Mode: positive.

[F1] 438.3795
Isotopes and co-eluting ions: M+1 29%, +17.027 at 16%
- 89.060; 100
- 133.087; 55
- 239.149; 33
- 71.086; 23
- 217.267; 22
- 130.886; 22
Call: C23H52NO6+; most likely C23H48O6 as [M+NH4]+. No structure assigned. Class: Organooxygen compounds. Confidence 0.86. RT 3.9 min. Energy setting: 30.
Possible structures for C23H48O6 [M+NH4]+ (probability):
- 0.13 2-[2-[2-[2-(2-tridecoxyethoxy)ethoxy]ethoxy]ethoxy]ethanol, CCCCCCCCCCCCCOCCOCCOCCOCCOCCO
- 0.08 CCCCCCCCCCCC(C)OCCOCCOCCOCCOCCO (in silico)
- 0.03 CCCCCCCC(CCCCC)OCCOCCOCCOCCOCCO
- 0.76 other
Annotated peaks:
- 71.086 = C5H11+

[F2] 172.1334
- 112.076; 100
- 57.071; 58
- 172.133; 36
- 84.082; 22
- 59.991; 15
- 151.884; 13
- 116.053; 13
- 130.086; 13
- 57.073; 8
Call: C9H18NO2+; most likely C9H17NO2 as [M+H]+. No structure assigned. Confidence 0.72. The spectrum may be mixed. RT 3.9 min. Energy setting: 30.
Annotated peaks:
- 172.133 = precursor
- 130.086 = C6H12NO2+ loss of C3H6
- 112.076 = C6H10NO+ loss of C3H8O
- 84.082 = C5H10N+ loss of C4H8O2
- 57.071 = C4H9+

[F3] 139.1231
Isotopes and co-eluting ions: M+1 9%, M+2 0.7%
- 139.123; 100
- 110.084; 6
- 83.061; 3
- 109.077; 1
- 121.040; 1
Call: C8H15N2+; most likely C8H14N2 as [M+H]+. No structure assigned. Confidence 0.81. RT 3.9 min. Energy setting: 30.
Annotated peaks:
- 139.123 = precursor
- 109.077 = C6H9N2+ loss of C2H6
- 83.061 = C4H7N2+ loss of C4H8

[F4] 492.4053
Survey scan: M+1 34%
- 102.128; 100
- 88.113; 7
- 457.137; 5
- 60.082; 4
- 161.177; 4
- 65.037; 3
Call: Ion formula probably C30H54NO4+. Confidence 0.65. RT 3.9 min. Energy setting: 30.
Annotated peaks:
- 102.128 = C6H16N+
- 88.113 = C5H14N+
- 60.082 = C3H10N+

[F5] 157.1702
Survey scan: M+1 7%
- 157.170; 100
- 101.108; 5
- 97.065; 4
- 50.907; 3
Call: Ion formula probably C9H21N2+. This scan alone may not settle the call. RT 3.9 min. Energy setting: 30.

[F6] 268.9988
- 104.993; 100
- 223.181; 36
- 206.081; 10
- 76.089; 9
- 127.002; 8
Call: Probably not a sample metabolite as such: salt cluster ion, C6H9O6Na4+. This scan alone may not settle the call. Confidence 0.95. The spectrum may be mixed. RT 3.9 min. Energy setting: 30.

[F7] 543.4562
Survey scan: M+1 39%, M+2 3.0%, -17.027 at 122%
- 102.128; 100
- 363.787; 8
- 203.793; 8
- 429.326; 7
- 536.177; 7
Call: Ion formula probably C27H63N2O8+. This ion alone may not settle the call. Confidence 0.85. RT 3.9 min. Energy setting: 30.
Annotated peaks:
- 102.128 = C6H16N+

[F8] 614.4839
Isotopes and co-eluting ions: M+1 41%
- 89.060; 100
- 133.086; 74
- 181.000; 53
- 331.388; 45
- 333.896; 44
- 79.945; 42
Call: C31H68NO10+; most likely C31H64O10 as [M+NH4]+. No structure assigned. Confidence 0.72. RT 3.9 min. Energy setting: 30.
Possible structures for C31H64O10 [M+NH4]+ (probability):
- 0.28 CCCCCCCCCCCCCOCCOCCOCCOCCOCCOCCOCCOCCOCCO
- 0.72 other
Annotated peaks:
- 181.000 = C4H5O8+
- 133.086 = C6H13O3+
- 89.060 = C4H9O2+

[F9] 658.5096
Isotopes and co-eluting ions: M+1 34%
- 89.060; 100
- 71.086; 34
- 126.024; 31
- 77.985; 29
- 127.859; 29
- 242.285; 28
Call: Ion formula probably C33H72NO11+. Confidence 0.72. RT 3.9 min. Energy setting: 30.
Annotated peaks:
- 242.285 = C16H36N+
- 89.060 = C4H9O2+
- 71.086 = C5H11+

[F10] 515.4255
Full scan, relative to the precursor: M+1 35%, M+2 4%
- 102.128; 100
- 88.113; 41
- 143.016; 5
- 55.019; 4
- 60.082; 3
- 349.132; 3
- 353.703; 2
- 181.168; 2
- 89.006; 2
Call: Unknown. RT 3.9 min. Energy setting: 30.

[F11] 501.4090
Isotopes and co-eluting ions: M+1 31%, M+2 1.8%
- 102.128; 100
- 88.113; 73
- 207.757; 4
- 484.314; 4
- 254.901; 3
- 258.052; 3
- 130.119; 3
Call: Ranked ion formulas (unconfirmed): C28H57N2O3S+ (74% of fragment height). RT 3.9 min. Energy setting: 30.

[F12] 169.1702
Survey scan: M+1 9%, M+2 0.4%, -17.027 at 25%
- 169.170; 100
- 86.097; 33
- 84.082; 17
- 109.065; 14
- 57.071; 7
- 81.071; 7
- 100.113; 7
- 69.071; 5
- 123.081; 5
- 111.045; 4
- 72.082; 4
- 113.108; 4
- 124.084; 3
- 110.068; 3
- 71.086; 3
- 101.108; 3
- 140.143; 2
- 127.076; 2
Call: C10H21N2+; most likely C10H20N2 as [M+H]+. No structure assigned. Confidence 0.73. RT 3.9 min. Energy setting: 30.
Annotated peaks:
- 169.170 = precursor
- 140.143 = C9H18N+ loss of CH3N
- 113.108 = C6H13N2+ loss of C4H8
- 101.108 = C5H13N2+ loss of C5H8
- 100.113 = C6H14N+ loss of C4H7N
- 86.097 = C5H12N+ loss of C5H9N
- 84.082 = C5H10N+ loss of C5H11N
- 81.071 = C6H9+ loss of C4H12N2
- 72.082 = C4H10N+ loss of C6H11N
- 71.086 = C5H11+ loss of C5H10N2
- 69.071 = C5H9+
- 57.071 = C4H9+

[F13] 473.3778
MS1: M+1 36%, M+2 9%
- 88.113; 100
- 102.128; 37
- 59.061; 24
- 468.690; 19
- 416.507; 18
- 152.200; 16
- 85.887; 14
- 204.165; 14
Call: Unknown. RT 3.9 min. Energy setting: 30.

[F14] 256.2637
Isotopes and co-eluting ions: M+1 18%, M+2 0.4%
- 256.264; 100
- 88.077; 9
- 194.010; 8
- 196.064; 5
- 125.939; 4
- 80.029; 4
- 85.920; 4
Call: C16H34NO+; most likely C16H33NO as [M+H]+. No structure assigned. RT 4.0 min. Energy setting: 30.

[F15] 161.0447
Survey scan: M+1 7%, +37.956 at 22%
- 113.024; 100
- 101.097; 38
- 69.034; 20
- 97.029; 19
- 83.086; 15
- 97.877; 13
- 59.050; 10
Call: Ion formula probably C6H9O5+. This scan alone may not settle the call. Confidence 0.87. RT 4.0 min. Energy setting: 30.
Possible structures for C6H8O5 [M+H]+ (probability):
- 0.10 2-(1,2-dihydroxyethyl)-4-hydroxy-2H-furan-5-one, O=C1OC(C(O)CO)C=C1O
- 0.04 2-[(1S)-1,2-dihydroxyethyl]-3-hydroxy-2H-furan-5-one, O=C1C=C(O)C(C(O)CO)O1
- 0.86 other
Annotated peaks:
- 113.024 = C5H5O3+ loss of CH4O2
- 97.029 = C5H5O2+ loss of CH2O2 + H2O
- 69.034 = C4H5O+ loss of C2H4O4
- 59.050 = C3H7O+

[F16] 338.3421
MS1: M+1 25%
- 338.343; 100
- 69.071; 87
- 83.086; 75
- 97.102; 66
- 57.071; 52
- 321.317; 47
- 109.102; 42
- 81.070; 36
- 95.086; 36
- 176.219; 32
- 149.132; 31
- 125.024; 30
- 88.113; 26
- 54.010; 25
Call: The ion is C22H44NO+. This scan alone may not settle the call. Confidence 0.96. RT 4.0 min. Energy setting: 30.
Annotated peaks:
- 338.343 = precursor
- 321.317 = C22H41O+ loss of NH3
- 109.102 = C8H13+
- 97.102 = C7H13+
- 95.086 = C7H11+
- 88.113 = C5H14N+
- 83.086 = C6H11+
- 81.070 = C6H9+
- 69.071 = C5H9+
- 57.071 = C4H9+

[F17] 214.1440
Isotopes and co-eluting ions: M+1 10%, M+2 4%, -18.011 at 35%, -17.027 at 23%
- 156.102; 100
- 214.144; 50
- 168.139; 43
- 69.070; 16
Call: Ion formula probably C11H20NO3+. Confidence 0.77. RT 4.0 min. Energy setting: 30.
Annotated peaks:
- 214.144 = precursor
- 168.139 = C10H18NO+ loss of CH2O2
- 156.102 = C8H14NO2+ loss of C3H6O
- 69.070 = C5H9+

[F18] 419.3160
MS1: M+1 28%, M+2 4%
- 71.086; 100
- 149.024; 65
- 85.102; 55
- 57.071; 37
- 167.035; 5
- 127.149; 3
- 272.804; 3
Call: No confident match or formula. RT 4.0 min. Energy setting: 30.

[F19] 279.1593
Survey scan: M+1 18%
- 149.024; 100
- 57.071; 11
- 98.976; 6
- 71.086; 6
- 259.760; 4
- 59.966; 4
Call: C16H23O4+; most likely C16H22O4 as [M+H]+. No structure assigned. Class: Benzene and substituted derivatives. Confidence 0.97. RT 4.0 min. Energy setting: 30.
Possible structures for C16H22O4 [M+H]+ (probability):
- 0.30 MEHP, CCCCC(CC)COC(=O)c1ccccc1C(=O)O
- 0.08 Dibutyl phthalate, CCCCOC(=O)c1ccccc1C(=O)OCCCC
- 0.06 Octyl hydrogen phthalate, CCCCCCCCOC(=O)c1ccccc1C(=O)O
- 0.04 Diisobutyl phthalate, CC(C)COC(=O)c1ccccc1C(=O)OCC(C)C
- 0.52 other
Annotated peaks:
- 149.024 = C8H5O3+
- 71.086 = C5H11+
- 57.071 = C4H9+

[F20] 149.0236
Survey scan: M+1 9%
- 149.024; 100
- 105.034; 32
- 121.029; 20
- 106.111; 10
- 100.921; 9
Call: Ion formula probably C8H5O3+. May be an in-source fragment. Confidence 0.88. RT 4.0 min. Energy setting: 30.
Annotated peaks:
- 149.024 = precursor
- 121.029 = C7H5O2+ loss of CO
- 105.034 = C7H5O+ loss of CO2

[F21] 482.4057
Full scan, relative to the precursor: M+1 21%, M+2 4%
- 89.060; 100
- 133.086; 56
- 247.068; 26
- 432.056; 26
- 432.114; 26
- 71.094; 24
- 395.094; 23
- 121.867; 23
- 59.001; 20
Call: The ion is C25H56NO7+. Class: Organooxygen compounds. This scan alone may not settle the call. Confidence 0.96. RT 4.0 min. Energy setting: 30.

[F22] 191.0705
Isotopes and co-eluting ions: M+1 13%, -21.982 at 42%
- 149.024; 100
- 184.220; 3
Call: The ion is C11H11O3+. This scan alone may not settle the call. Confidence 0.97. RT 4.0 min. Energy setting: 30.
Possible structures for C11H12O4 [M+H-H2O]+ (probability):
- 0.36 2-propoxycarbonylbenzoic acid, CCCOC(=O)c1ccccc1C(=O)O
- 0.64 other
Annotated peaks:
- 149.024 = C8H5O3+ loss of C3H6

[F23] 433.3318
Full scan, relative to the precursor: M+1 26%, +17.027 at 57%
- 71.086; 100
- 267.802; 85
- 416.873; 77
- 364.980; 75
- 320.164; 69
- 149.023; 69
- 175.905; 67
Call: The ion is C27H45O4+. This scan alone may not settle the call. Some main peaks are unassigned, so the spectrum may be mixed. RT 4.0 min. Energy setting: 30.

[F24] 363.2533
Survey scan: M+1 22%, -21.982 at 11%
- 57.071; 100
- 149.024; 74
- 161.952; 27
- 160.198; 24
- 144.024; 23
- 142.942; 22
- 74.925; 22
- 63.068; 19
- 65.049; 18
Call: Tentatively Diheptyl phthalate, CCCCCCCOC(=O)c1ccccc1C(=O)OCCCCCCC or a related isomer (C22H34O4, [M+H]+). Class: Benzene and substituted derivatives. Confidence 0.55. RT 4.0 min. Energy setting: 30.
Possible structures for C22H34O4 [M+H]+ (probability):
- 0.30 Diisoheptyl phthalate, CC(C)CCCCOC(=O)c1ccccc1C(=O)OCCCCC(C)C
- 0.09 Diheptyl phthalate, CCCCCCCOC(=O)c1ccccc1C(=O)OCCCCCCC
- 0.61 other
Annotated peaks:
- 149.024 = C8H5O3+
- 57.071 = C4H9+

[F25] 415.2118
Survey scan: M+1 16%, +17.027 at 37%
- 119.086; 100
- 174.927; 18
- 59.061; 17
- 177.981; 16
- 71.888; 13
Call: Ion formula probably C24H31O6+. This scan alone may not settle the call. Confidence 0.75. RT 4.0 min. Energy setting: 30.
Possible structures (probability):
- 0.26 Schizandrin, COc1cc2c(c(OC)c1OC)-c1c(cc(OC)c(OC)c1OC)CC(C)(O)C(C)C2 as [M+H-H2O]+
- 0.08 Dimethyldibenzylidene sorbitol, Cc1ccc(C2OC3COC(c4ccc(C)c(C)c4)OC3C(C(O)CO)O2)cc1C as [M+H]+
- 0.03 CCc1ccc(C2OC3COC(c4ccc(CC)cc4)OC3C(C(O)CO)O2)cc1 as [M+H]+
- 0.63 other
Annotated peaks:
- 119.086 = C9H11+

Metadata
Sample origin: Homo sapiens
Instrument: Thermo Q Exactive Orbitrap
Run details: extract: methanol; clinical group: healthy control; method: reversed-phase C18, positive mode; material: whole blood; chromatography: Reversed phase; Phenomenex Kinetex C18 (30 x 2.1mm,1.7um); disease state: Healthy control
Project: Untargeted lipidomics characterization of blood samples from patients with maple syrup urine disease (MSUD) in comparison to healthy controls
